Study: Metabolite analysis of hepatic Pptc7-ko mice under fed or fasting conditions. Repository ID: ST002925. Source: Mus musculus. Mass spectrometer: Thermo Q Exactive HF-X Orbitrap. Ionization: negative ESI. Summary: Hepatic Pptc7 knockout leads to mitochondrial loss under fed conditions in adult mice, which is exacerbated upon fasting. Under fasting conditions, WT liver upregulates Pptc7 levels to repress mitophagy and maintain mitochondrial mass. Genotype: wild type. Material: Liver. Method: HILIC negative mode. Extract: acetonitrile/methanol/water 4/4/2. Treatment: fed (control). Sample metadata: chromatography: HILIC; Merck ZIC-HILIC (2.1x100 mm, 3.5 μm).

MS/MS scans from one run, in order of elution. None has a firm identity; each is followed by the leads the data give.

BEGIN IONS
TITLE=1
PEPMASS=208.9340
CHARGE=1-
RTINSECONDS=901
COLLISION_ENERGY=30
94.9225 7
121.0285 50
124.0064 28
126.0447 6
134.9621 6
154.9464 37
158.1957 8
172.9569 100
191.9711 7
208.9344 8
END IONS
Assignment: Likely metal adduct ion. Confidence 0.69.

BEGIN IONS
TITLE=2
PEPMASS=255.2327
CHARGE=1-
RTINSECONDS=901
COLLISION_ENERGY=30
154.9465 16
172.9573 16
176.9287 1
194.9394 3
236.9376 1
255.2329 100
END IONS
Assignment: Ion formula probably C16H31O2-.

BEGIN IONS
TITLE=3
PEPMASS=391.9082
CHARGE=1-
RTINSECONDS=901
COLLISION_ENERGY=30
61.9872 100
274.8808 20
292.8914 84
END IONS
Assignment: Likely inorganic or metal-containing ion. Confidence 0.80.

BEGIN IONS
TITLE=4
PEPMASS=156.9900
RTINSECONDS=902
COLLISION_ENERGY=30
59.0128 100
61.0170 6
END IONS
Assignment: Mass differences fit H3PO4 to 59.0128. The spectrum may be mixed.

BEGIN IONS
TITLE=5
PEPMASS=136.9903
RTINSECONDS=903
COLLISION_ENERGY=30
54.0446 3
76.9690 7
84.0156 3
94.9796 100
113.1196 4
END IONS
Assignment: Likely inorganic or metal-containing ion. This scan alone may not settle the call. Confidence 0.72.

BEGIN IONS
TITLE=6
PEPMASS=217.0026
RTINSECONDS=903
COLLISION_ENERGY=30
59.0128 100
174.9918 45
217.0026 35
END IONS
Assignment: Candidate ion formulas, none certain: C4H11O6P2- 0.29. Mass differences fit C2H2O to 174.9918.

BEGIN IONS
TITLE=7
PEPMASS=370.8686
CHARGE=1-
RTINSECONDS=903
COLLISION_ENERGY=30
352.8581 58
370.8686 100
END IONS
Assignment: Likely inorganic or metal-containing ion. Confidence 0.80.

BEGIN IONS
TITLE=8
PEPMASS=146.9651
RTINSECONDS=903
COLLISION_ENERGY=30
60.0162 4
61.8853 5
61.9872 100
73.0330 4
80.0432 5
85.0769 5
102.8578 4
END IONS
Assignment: Likely inorganic or metal-containing ion. Confidence 0.65.

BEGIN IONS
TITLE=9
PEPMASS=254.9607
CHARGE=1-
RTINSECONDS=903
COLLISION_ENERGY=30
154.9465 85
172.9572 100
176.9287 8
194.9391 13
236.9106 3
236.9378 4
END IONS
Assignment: Likely inorganic or metal-containing ion. Confidence 0.80. The spectrum may be mixed.

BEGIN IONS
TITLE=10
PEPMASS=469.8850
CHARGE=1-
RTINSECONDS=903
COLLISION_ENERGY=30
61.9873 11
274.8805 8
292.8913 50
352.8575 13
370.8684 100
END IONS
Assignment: Likely inorganic or metal-containing ion. Confidence 0.80.

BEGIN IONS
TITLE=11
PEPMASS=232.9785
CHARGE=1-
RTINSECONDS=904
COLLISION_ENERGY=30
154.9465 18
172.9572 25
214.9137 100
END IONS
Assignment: Likely inorganic or metal-containing ion. Confidence 0.80. The spectrum may be mixed.

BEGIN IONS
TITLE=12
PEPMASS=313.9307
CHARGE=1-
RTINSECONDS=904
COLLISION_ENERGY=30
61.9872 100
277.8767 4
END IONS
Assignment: Likely inorganic or metal-containing ion. Confidence 0.80.

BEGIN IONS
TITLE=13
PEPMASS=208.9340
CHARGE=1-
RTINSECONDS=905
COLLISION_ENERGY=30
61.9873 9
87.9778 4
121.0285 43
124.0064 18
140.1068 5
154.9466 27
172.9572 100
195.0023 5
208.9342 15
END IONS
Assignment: Likely metal adduct ion. Confidence 0.69.

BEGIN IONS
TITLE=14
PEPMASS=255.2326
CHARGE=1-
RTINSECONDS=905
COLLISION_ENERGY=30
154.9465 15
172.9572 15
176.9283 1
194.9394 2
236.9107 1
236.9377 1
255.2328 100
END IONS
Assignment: Ion formula probably C16H31O2-.

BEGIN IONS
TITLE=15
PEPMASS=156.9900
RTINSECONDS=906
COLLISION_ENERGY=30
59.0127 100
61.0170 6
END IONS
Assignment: Mass differences fit H3PO4 to 59.0127. The spectrum may be mixed.

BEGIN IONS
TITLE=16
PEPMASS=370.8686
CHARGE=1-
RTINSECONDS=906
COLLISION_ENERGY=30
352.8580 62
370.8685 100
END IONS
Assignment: Likely inorganic or metal-containing ion. This scan alone may not settle the call. Confidence 0.78.

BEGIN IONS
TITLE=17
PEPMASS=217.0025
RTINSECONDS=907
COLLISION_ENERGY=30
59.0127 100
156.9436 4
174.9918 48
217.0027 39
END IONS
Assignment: Candidate ion formulas, none certain: C4H11O6P2- 0.23. Mass differences fit C2H2O to 174.9918.

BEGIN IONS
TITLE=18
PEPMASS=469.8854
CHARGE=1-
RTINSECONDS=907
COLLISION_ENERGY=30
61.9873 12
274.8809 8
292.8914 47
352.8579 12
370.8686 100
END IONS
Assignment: Likely inorganic or metal-containing ion. Confidence 0.80.

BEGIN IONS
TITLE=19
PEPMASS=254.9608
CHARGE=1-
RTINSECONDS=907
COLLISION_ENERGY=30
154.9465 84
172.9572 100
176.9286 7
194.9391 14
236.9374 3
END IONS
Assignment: Likely inorganic or metal-containing ion. Confidence 0.80. The spectrum may be mixed.

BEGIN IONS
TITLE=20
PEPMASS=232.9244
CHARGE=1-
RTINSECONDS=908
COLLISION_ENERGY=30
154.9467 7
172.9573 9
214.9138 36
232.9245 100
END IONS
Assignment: Likely inorganic or metal-containing ion. Confidence 0.80.

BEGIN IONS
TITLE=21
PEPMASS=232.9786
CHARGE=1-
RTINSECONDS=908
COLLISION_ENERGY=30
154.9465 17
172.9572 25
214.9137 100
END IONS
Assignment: Likely inorganic or metal-containing ion. Confidence 0.80. The spectrum may be mixed.

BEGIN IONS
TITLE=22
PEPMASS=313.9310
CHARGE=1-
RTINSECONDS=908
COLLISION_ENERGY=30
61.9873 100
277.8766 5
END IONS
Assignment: Likely inorganic or metal-containing ion. Confidence 0.80.

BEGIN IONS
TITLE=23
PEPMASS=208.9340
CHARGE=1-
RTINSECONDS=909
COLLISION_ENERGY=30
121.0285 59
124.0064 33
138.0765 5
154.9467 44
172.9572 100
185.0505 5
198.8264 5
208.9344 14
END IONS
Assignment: Likely metal adduct ion. Confidence 0.69.

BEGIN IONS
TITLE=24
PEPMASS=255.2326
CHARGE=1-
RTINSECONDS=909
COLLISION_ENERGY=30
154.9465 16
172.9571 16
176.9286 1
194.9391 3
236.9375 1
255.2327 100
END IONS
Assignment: Ion formula probably C16H31O2-.

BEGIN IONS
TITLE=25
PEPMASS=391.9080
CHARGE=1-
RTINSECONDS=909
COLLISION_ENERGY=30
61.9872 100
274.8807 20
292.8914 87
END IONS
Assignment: Likely inorganic or metal-containing ion. Confidence 0.80.

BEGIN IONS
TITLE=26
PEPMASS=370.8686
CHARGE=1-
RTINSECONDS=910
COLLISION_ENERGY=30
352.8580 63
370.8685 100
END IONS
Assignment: Likely inorganic or metal-containing ion. This scan alone may not settle the call. Confidence 0.78.

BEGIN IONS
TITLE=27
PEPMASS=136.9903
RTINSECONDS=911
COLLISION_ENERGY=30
76.9688 12 CHO2S- (loss of C2H4O2)
79.9562 6
94.9796 100 CH3O3S- (loss of C2H2O)
107.9481 4
121.1100 4
END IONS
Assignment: Ion formula probably C3H5O4S-. Confidence 0.63.

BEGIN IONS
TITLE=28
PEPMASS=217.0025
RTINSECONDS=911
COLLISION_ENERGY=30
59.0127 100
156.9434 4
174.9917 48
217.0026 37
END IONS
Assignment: Candidate ion formulas, none certain: C4H11O6P2- 0.25. Mass differences fit C2H2O to 174.9917.

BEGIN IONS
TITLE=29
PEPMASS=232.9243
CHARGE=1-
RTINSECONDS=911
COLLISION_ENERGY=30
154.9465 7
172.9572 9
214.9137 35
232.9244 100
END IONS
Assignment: Likely inorganic or metal-containing ion. Confidence 0.80.
